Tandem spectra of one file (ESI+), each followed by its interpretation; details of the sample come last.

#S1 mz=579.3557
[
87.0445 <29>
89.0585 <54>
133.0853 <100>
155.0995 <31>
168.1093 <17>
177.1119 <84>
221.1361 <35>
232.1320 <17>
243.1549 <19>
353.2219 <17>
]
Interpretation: Tentative composition C32H51O9+. This scan alone may not settle the call. Retention time: 245 s.

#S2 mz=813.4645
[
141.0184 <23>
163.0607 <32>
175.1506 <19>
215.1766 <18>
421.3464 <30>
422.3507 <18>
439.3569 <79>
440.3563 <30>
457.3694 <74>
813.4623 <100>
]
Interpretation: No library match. No formula scored well. By mass alone: 141.0184 C6H5O4+. Retention time: 252 s.

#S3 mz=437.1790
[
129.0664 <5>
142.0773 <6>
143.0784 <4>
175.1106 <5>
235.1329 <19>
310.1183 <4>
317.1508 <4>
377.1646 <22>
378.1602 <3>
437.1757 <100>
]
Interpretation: Composition C20H30NaO9+; not identified further. This scan alone may not settle the call. Retention time: 264 s.

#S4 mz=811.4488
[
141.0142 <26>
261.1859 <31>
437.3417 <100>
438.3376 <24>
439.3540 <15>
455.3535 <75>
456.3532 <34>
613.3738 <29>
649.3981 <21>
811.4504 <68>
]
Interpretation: Tentative composition C42H67O15+. (p = 0.80). Retention time: 266 s.
Peaks: 261.1859 C17H25O2+; 437.3417 C30H45O2+; 439.3540 C30H47O2+; 455.3535 C30H47O3+; 613.3738 C36H53O8+; 811.4504 C42H67O15+ precursor
Candidates for C42H66O15 [M+H]+, with the chance of each: Cynarasaponin C, CC1CCC2(C(=O)OC3OC(CO)C(O)C(O)C3O)CCC3(C)C(=CCC4C5(C)CCC(OC6OC(C(=O)O)C(O)C(O)C6O)C(C)(CO)C5CCC43C)C2C1C, p=14%; Spinasaponin B, CC1(C)CCC2(C(=O)O)CCC3(C)C(=CCC4C5(C)CCC(OC6OC(C(=O)O)C(O)C(OC7OC(CO)C(O)C(O)C7O)C6O)C(C)(CO)C5CCC43C)C2C1, p=6%; CC1(C)CCC2(C(=O)OC3OC(CO)C(O)C(OC4OC(C(=O)O)C(O)C(O)C4O)C3O)CCC3(C)C(=CCC4C5(C)CCC(O)C(C)(CO)C5CCC43C)C2C1, p=4%; not listed, p=76%

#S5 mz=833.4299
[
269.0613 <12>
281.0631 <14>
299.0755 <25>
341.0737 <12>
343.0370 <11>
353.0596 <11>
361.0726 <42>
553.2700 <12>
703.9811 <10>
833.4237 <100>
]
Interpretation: Composition C42H66NaO15+; not identified further. Retention time: 266 s.

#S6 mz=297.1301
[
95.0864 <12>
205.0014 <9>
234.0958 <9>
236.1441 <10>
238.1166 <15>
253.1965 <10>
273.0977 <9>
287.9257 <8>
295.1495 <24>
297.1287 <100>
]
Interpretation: Composition C13H22NaO6+; not identified further. This scan alone may not settle the call. Retention time: 267 s.

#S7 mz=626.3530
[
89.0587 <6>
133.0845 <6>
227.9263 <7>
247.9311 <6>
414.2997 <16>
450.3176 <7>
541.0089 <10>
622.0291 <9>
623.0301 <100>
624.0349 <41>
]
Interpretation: Tentative composition C32H52NO11+. This scan alone may not settle the call. Much of the strong signal is not assigned to this ion. Retention time: 268 s.

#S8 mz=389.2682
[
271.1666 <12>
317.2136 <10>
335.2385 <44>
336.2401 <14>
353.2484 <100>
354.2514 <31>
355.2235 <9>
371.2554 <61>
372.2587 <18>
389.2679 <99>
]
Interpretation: Ion C24H37O4+, likely [M+H]+ of C24H36O4; structure open. Likely class: Steroids and steroid derivatives. This scan alone may not settle the call. (p = 0.72). Retention time: 270 s.
Peaks: 353.2484 C24H33O2+ (2 H2O lost); 371.2554 C24H35O3+ (H2O lost); 389.2679 C24H37O4+ precursor
Candidates, with the chance of each: 3,12-Diketocholanic acid, CC(CCC(=O)O)C1CCC2C3CCC4CC(=O)CCC4(C)C3CC(=O)C12C as [M+H]+, p=16%; 7-Ketodeoxycholic acid, CC(CCC(=O)O)C1CCC2C3C(=O)CC4CC(O)CCC4(C)C3CC(O)C12C as [M+H-H2O]+, p=10%; 7alpha-hydroxy-3-oxochol-4-en-24-oate, CC(CCC(=O)O)C1CCC2C3C(O)CC4=CC(=O)CCC4(C)C3CCC12C as [M+H]+, p=4%; not listed, p=70%

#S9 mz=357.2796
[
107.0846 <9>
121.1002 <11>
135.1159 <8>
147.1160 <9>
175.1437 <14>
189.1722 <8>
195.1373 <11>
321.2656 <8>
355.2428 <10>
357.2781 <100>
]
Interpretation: Tentative composition C24H37O2+. Retention time: 274 s.

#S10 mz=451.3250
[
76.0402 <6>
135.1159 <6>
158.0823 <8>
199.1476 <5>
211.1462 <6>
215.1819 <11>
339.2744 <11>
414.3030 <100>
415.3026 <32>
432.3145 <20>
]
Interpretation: Tentative composition C26H44NO5+. What was isolated is the M+1 isotope of that ion. Retention time: 278 s.

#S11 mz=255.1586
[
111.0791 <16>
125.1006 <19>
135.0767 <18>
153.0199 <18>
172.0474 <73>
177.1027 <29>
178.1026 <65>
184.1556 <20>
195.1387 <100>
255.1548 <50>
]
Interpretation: Composition C14H23O4+; not identified further. This scan alone may not settle the call. Retention time: 278 s.

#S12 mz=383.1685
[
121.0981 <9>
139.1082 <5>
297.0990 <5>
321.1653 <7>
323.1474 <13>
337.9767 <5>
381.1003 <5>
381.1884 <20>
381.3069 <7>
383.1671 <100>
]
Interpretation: Tentative composition C17H28NaO8+. This scan alone may not settle the call. Retention time: 285 s.

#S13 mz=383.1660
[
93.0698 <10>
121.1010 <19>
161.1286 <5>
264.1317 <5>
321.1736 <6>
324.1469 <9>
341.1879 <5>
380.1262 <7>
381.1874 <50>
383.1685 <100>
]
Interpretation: Tentative composition C17H28NaO8+. This scan alone may not settle the call. Retention time: 287 s.

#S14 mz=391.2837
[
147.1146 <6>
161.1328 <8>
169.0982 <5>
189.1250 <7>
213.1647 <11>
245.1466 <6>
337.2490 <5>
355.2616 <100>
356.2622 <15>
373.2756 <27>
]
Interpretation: Ion C24H39O4+, likely [M+H]+ of C24H38O4; structure open. This scan alone may not settle the call. (p = 0.84). Retention time: 288 s.
Peaks: 161.1328 C12H17+; 213.1647 C16H21+; 355.2616 C24H35O2+ (2 H2O lost)

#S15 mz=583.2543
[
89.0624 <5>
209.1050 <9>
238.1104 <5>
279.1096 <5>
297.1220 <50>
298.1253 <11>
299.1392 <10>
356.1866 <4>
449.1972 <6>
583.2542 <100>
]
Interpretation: Ion C33H35N4O6+, likely [M+H]+ of C33H34N4O6; structure open. (p = 0.79). Retention time: 293 s.
Peaks: 209.1050 C11H15NO3+•; 238.1104 C15H14N2O+•; 297.1220 C17H17N2O3+; 299.1392 C17H19N2O3+; 356.1866 C21H26NO4+; 583.2542 C33H35N4O6+ precursor
Candidates for C33H34N4O6 [M+H]+, with the chance of each: C=CC1=C(C)C(=O)NC1=Cc1[nH]c(Cc2[nH]c3c(c2CCC(=O)O)C(C)C2=C(C=C)C(=O)NC2=C3)c(CCC(=O)O)c1C, p=14%; COc1cn2c(c(Cc3c4n(cc(OC)c3=O)-c3c(ccnc3CC(C)C)C4O)c1=O)C(=O)c1ccnc(CC(C)C)c1-2 (in silico), p=3%; not listed, p=83%

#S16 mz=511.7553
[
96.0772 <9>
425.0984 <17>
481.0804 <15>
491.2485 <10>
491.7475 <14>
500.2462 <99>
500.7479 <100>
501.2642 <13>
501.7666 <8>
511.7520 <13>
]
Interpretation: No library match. No formula scored well. Losses from the precursor: HF to 491.7475. Retention time: 293 s.

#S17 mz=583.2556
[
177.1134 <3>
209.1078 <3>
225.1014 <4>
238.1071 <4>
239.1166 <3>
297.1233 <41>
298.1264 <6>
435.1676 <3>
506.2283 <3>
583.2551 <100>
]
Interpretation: Ion C33H35N4O6+, likely [M+H]+ of C33H34N4O6; structure open. (p = 0.85). Retention time: 294 s.
Peaks: 209.1078 C14H13N2+; 225.1014 C14H13N2O+; 238.1071 C12H16NO4+; 239.1166 C15H15N2O+; 297.1233 C17H17N2O3+; 506.2283 C28H32N3O6+ (C5H3N lost); 583.2551 C33H35N4O6+ precursor

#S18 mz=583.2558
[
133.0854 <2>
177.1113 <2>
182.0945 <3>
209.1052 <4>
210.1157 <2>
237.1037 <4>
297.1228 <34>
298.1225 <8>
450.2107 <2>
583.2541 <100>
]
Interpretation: Ion C33H35N4O6+, likely [M+H]+ of C33H34N4O6; structure open. (p = 0.83). Retention time: 295 s.
Peaks: 209.1052 C11H15NO3+•; 297.1228 C17H17N2O3+; 298.1225 C21H16NO+; 583.2541 C33H35N4O6+ precursor

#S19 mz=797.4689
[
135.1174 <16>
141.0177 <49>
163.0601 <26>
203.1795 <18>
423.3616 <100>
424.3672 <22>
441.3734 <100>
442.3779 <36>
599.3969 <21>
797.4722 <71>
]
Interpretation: [M+H]+ of C42H68O14; a weak lead is Soyasaponin III, CC1(C)CC(O)C2(C)CCC3(C)C(=CCC4C5(C)CCC(OC6OC(C(=O)O)C(O)C(O)C6OC6OC(CO)C(O)C(O)C6O)C(C)(CO)C5CCC43C)C2C1 or something close to it. Likely class: Prenol lipids. (p = 0.67). Retention time: 296 s.
Peaks: 135.1174 C10H15+; 141.0177 C6H5O4+; 163.0601 C6H11O5+; 203.1795 C15H23+; 423.3616 C30H47O+; 441.3734 C30H49O2+; 599.3969 C29H59O12+; 797.4722 C42H69O14+ precursor
Candidates for C42H68O14 [M+H]+, with the chance of each: Soyasaponin III, CC1(C)CC(O)C2(C)CCC3(C)C(=CCC4C5(C)CCC(OC6OC(C(=O)O)C(O)C(O)C6OC6OC(CO)C(O)C(O)C6O)C(C)(CO)C5CCC43C)C2C1, p=67%; CC1(C)CC2C3=CCC4C5(C)CCC(OC6OC(C(=O)O)C(O)C(O)C6OC6OC(CO)C(O)C(O)C6O)C(C)(CO)C5CCC4(C)C3(C)CCC2(C)CC1O, p=7%; not listed, p=26%

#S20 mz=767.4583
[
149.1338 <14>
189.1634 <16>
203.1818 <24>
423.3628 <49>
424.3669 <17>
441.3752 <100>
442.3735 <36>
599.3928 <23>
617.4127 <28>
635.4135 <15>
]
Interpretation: Tentative composition C41H67O13+. This scan alone may not settle the call. Retention time: 296 s.

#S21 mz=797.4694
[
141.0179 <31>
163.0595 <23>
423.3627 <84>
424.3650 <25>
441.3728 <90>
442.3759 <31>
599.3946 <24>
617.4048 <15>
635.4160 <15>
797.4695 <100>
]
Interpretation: [M+H]+ of C42H68O14; a weak lead is Soyasaponin III, CC1(C)CC(O)C2(C)CCC3(C)C(=CCC4C5(C)CCC(OC6OC(C(=O)O)C(O)C(O)C6OC6OC(CO)C(O)C(O)C6O)C(C)(CO)C5CCC43C)C2C1 or something close to it. (p = 0.68). Retention time: 297 s.
Peaks: 141.0179 C6H5O4+; 163.0595 C6H11O5+; 423.3627 C30H47O+; 441.3728 C30H49O2+; 599.3946 C36H55O7+; 617.4048 C36H57O8+; 635.4160 C36H59O9+; 797.4695 C42H69O14+ precursor
Candidates for C42H68O14 [M+H]+, with the chance of each: Soyasaponin III, CC1(C)CC(O)C2(C)CCC3(C)C(=CCC4C5(C)CCC(OC6OC(C(=O)O)C(O)C(O)C6OC6OC(CO)C(O)C(O)C6O)C(C)(CO)C5CCC43C)C2C1, p=68%; CC1(C)CC2C3=CCC4C5(C)CCC(OC6OC(C(=O)O)C(O)C(O)C6OC6OC(CO)C(O)C(O)C6O)C(C)(CO)C5CCC4(C)C3(C)CCC2(C)CC1O, p=7%; not listed, p=25%

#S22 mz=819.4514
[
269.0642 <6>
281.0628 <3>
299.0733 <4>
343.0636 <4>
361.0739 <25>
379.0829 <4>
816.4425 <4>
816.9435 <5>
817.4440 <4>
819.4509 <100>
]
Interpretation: Ion C42H68NaO14+, likely [M+Na]+ of C42H68O14; structure open. (p = 0.79). Retention time: 297 s.
Peaks: 281.0628 C11H14NaO7+; 299.0733 C11H16NaO8+; 379.0829 C12H20NaO12+
Candidates for C42H68O14 [M+Na]+, with the chance of each: Soyasaponin III, CC1(C)CC(O)C2(C)CCC3(C)C(=CCC4C5(C)CCC(OC6OC(C(=O)O)C(O)C(O)C6OC6OC(CO)C(O)C(O)C6O)C(C)(CO)C5CCC43C)C2C1, p=30%; CC1(C)CCC2(CO)C(O)CC3(C)C(=CCC4C5(C)CCC(OC6OC(C(=O)O)C(O)C(OC7OC(CO)C(O)C(O)C7O)C6O)C(C)(C)C5CCC43C)C2C1, p=8%; CC1(CO)CCC2(C(=O)OC3OC(CO)C(O)C(O)C3O)CCC3(C)C(=CCC4C5(C)CCC(OC6OC(CO)C(O)C(O)C6O)C(C)(C)C5CCC43C)C2C1, p=5%; not listed, p=57%

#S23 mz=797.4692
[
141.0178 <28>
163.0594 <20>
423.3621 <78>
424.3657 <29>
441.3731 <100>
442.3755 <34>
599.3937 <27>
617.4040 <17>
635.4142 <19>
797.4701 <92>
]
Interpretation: [M+H]+ of C42H68O14; a weak lead is Soyasaponin III, CC1(C)CC(O)C2(C)CCC3(C)C(=CCC4C5(C)CCC(OC6OC(C(=O)O)C(O)C(O)C6OC6OC(CO)C(O)C(O)C6O)C(C)(CO)C5CCC43C)C2C1 or something close to it. Likely class: Prenol lipids. (p = 0.68). Retention time: 298 s.
Peaks: 141.0178 C6H5O4+; 163.0594 C6H11O5+; 423.3621 C30H47O+; 441.3731 C30H49O2+; 599.3937 C36H55O7+; 617.4040 C36H57O8+; 635.4142 C36H59O9+; 797.4701 C42H69O14+ precursor
Candidates for C42H68O14 [M+H]+, with the chance of each: Soyasaponin III, CC1(C)CC(O)C2(C)CCC3(C)C(=CCC4C5(C)CCC(OC6OC(C(=O)O)C(O)C(O)C6OC6OC(CO)C(O)C(O)C6O)C(C)(CO)C5CCC43C)C2C1, p=68%; CC1(C)CC2C3=CCC4C5(C)CCC(OC6OC(C(=O)O)C(O)C(O)C6OC6OC(CO)C(O)C(O)C6O)C(C)(CO)C5CCC4(C)C3(C)CCC2(C)CC1O, p=7%; not listed, p=25%

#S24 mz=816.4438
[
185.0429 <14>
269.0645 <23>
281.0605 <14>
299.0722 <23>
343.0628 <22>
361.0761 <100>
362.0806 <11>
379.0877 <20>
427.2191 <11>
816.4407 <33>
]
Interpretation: Tentative composition C41H67O16+. What was isolated is the M+1 isotope of that ion. (p = 0.69). Retention time: 298 s.

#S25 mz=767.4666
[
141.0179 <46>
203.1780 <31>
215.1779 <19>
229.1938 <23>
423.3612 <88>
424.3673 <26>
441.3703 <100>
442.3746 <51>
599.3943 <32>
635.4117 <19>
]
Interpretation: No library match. No formula scored well. Retention time: 300 s.

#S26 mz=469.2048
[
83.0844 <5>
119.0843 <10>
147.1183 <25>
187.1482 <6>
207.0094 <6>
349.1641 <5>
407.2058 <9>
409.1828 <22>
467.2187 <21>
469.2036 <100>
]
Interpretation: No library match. No formula scored well. Losses from the precursor: C2H4O2 to 409.1828. By mass alone: 83.0844 C6H11+. Retention time: 301 s.

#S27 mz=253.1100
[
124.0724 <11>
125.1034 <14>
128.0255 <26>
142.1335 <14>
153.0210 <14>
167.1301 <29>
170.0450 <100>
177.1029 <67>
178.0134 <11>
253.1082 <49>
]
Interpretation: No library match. No formula scored well. Retention time: 301 s.

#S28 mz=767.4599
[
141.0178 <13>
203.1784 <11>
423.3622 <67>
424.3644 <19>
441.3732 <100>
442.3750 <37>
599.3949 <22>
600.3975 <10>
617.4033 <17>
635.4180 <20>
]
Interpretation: [M+H]+ of C41H66O13; a weak lead is Soyasaponin IV, CC1(C)CC(O)C2(C)CCC3(C)C(=CCC4C5(C)CCC(OC6OC(C(=O)O)C(O)C(O)C6OC6OCC(O)C(O)C6O)C(C)(CO)C5CCC43C)C2C1 or something close to it. (p = 0.57). Retention time: 302 s.
Peaks: 141.0178 C6H5O4+; 203.1784 C15H23+; 423.3622 C30H47O+; 441.3732 C30H49O2+; 599.3949 C36H55O7+; 617.4033 C36H57O8+; 635.4180 C36H59O9+
Candidates for C41H66O13 [M+H]+, with the chance of each: Soyasaponin IV, CC1(C)CC(O)C2(C)CCC3(C)C(=CCC4C5(C)CCC(OC6OC(C(=O)O)C(O)C(O)C6OC6OCC(O)C(O)C6O)C(C)(CO)C5CCC43C)C2C1, p=17%; not listed, p=83%

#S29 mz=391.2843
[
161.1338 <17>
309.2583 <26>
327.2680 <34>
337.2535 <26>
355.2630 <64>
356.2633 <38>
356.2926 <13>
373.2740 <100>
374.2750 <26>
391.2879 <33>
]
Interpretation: [M+H]+ of C24H38O4; a weak lead is 12-Ketolithocholic acid, CC(CCC(=O)O)C1CCC2C3CCC4CC(O)CCC4(C)C3CC(=O)C12C or something close to it. Likely class: Steroids and steroid derivatives. (p = 0.51). Retention time: 303 s.
Peaks: 309.2583 C23H33+ (CH6O4 lost); 327.2680 C23H35O+ (CH2O2 + H2O lost); 337.2535 C24H33O+ (3 H2O lost); 355.2630 C24H35O2+ (2 H2O lost); 373.2740 C24H37O3+ (H2O lost); 391.2879 C24H39O4+ precursor
Candidates for C24H38O4 [M+H]+, with the chance of each: 12-Ketolithocholic acid, CC(CCC(=O)O)C1CCC2C3CCC4CC(O)CCC4(C)C3CC(=O)C12C, p=23%; 3beta-Hydroxy-11-oxo-5beta-cholan-24-oic Acid, CC(CCC(=O)O)C1CCC2C3CCC4CC(O)CCC4(C)C3C(=O)CC12C, p=8%; 3a,7k-chenodeoxy-cholic-acid, CC(CCC(=O)O)C1CCC2C3C(=O)CC4CC(O)CCC4(C)C3CCC12C, p=5%; not listed, p=64%

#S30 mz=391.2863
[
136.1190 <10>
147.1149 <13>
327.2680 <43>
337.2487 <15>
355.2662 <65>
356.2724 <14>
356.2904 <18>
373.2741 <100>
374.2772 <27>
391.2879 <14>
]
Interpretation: Composition C24H39O4+; not identified further. This scan alone may not settle the call. Retention time: 303 s.

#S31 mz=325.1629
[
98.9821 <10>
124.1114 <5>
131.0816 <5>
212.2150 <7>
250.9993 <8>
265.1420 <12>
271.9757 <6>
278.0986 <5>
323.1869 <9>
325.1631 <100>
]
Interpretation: Tentative composition C15H26NaO6+. This scan alone may not settle the call. Retention time: 304 s.

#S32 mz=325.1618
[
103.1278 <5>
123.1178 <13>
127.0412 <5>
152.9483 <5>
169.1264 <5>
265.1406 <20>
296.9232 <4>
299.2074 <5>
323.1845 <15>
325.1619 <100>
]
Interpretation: Tentative composition C15H26NaO6+. This scan alone may not settle the call. Retention time: 307 s.

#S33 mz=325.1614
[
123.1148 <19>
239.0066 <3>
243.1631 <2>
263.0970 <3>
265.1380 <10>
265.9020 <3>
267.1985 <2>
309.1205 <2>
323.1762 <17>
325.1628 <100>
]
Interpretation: Tentative composition C15H26NaO6+. This scan alone may not settle the call. Retention time: 309 s.

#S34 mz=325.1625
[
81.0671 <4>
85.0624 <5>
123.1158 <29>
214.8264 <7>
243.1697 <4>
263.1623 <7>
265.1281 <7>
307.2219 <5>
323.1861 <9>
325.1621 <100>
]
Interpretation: Tentative composition C15H26NaO6+. This scan alone may not settle the call. Retention time: 311 s.

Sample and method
Species: Homo sapiens
Acquired on: maXis impact HD
Material: stool (fecal swab)
Method: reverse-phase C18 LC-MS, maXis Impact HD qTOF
Extract: 90% ethanol-water
Dataset: American Gut Phase 1 - Metabolomics
MassIVE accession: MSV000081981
